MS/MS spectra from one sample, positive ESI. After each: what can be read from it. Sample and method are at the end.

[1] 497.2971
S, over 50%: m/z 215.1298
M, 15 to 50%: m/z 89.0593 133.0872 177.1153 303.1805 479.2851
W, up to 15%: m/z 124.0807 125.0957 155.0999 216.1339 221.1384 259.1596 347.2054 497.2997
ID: Ion C23H45O11+, likely [M+H]+ of C23H44O11; structure open. A better scan would help confirm this. Confidence 0.81. RT = 3.8 min.
Peak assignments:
  497.2997 C23H45O11+ (precursor)
  479.2851 C23H43O10+ (H2O lost)
  303.1805 C15H27O6+
  221.1384 C10H21O5+
  215.1298 C11H19O4+
  125.0957 C8H13O+
  89.0593 C4H9O2+
Candidates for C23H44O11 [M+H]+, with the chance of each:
  14% O=C(O)CCCCCCCC(=O)OCCOCCOCCOCCOCCOCCOCCO (in silico)
  86% none of these

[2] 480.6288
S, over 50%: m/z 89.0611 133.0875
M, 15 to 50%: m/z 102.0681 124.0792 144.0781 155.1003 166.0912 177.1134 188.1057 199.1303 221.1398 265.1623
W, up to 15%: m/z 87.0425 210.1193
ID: Small ions: 89.0611 C4H9O2+. Formula: undetermined. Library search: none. RT = 3.7 min

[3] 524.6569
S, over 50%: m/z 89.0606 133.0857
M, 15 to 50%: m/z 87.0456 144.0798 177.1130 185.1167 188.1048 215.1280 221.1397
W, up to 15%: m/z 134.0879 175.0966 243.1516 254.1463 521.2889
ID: Small ions: 89.0606 C4H9O2+. Formula: undetermined. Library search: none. RT = 3.8 min

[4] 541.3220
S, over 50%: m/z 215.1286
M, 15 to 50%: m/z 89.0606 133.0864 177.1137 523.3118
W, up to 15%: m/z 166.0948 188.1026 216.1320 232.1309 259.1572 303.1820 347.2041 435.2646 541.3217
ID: Best ion formula, uncertain: C25H49O12+. Confidence 0.71. RT = 3.8 min.
Peak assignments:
  541.3217 C25H49O12+ (precursor)
  523.3118 C25H47O11+ (H2O lost)
  303.1820 C15H27O6+
  215.1286 C11H19O4+
  177.1137 C8H17O4+
  89.0606 C4H9O2+
Candidates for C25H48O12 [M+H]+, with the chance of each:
  17% O=C(O)CCCCCCCC(=O)OCCOCCOCCOCCOCCOCCOCCOCCO (in silico)
  83% none of these

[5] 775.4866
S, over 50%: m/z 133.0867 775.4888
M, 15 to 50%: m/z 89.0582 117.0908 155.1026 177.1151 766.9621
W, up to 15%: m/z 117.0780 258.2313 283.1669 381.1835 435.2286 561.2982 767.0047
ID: Formula: undetermined. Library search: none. RT = 3.8 min

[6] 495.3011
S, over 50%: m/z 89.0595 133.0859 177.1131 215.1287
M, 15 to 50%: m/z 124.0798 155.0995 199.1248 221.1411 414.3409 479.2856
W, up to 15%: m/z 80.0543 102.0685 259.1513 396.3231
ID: Small ions: 89.0595 C4H9O2+. Formula: undetermined. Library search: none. RT = 3.7 min

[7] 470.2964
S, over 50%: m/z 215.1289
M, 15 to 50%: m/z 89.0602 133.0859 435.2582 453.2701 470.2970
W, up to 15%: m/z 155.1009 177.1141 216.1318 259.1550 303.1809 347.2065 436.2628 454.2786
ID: Ion C21H44NO10+, likely [M+NH4]+ of C21H40O10; structure open. Confidence 0.90. RT = 3.7 min.
Peak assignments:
  470.2970 C21H44NO10+ (precursor)
  453.2701 C21H41O10+ (NH3 lost)
  435.2582 C21H39O9+ (H2O + NH3 lost)
  215.1289 C11H19O4+
  89.0602 C4H9O2+
Candidates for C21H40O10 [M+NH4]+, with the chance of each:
  17% O=C(O)CCCCCCCC(=O)OCCOCCOCCOCCOCCOCCO (in silico)
  83% none of these

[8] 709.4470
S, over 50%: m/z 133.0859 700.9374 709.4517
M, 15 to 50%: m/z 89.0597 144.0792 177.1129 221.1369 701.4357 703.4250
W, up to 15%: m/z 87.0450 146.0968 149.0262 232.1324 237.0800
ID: Best ion formula, uncertain: C34H65N2O13+. This ion alone may not settle the call. Confidence 0.73. RT = 3.7 min.
Peak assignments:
  237.0800 C15H11NO2+•
  177.1129 C8H17O4+
  146.0968 C10H12N+
  89.0597 C4H9O2+
  87.0450 C4H7O2+

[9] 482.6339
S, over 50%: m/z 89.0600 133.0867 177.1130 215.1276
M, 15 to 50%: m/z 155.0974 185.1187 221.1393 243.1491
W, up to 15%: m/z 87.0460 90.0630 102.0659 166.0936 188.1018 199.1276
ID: Small ions: 102.0659 C3H8N3O+, 89.0600 C4H9O2+. Formula: undetermined. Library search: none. RT = 3.7 min

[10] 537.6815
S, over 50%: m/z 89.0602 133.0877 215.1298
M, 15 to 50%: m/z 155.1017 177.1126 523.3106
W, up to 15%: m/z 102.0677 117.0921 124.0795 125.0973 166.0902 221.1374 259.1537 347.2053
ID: Small ions: 125.0973 C8H13O+, 117.0921 C6H13O2+, 89.0602 C4H9O2+. Formula: undetermined. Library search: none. RT = 3.8 min

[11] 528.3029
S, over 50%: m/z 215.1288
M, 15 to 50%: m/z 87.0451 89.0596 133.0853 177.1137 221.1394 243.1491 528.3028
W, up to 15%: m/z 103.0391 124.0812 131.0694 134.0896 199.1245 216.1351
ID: Small ions: 103.0391 C4H7O3+, 89.0596 C4H9O2+, 87.0451 C4H7O2+. Formula: undetermined. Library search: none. RT = 3.8 min

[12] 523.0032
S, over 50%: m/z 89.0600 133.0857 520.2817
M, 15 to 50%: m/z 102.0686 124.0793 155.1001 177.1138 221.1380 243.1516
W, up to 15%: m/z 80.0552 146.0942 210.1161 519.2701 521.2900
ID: Small ions: 89.0600 C4H9O2+. Formula: undetermined. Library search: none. RT = 3.8 min

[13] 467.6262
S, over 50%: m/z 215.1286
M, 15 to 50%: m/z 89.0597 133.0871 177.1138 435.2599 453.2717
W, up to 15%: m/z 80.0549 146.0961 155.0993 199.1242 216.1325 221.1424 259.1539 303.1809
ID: Small ions: 89.0597 C4H9O2+. Formula: undetermined. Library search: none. RT = 3.7 min

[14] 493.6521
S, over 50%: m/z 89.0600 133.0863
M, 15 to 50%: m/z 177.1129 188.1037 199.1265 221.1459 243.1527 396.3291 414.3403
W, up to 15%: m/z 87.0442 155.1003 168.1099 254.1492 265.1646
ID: Small ions: 89.0600 C4H9O2+, 87.0442 C4H7O2+. Formula: undetermined. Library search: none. RT = 3.7 min

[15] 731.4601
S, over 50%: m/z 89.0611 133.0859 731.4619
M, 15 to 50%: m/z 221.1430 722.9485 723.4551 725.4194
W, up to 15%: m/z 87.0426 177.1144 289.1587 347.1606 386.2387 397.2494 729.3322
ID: Best ion formula, uncertain: C38H67O13+. A better scan would help confirm this. RT = 3.7 min

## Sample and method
Species: Homo sapiens
MS platform: maXis impact HD
Sample: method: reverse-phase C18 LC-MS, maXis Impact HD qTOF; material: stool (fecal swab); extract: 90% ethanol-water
Dataset: American Gut Phase 1 - Metabolomics
MassIVE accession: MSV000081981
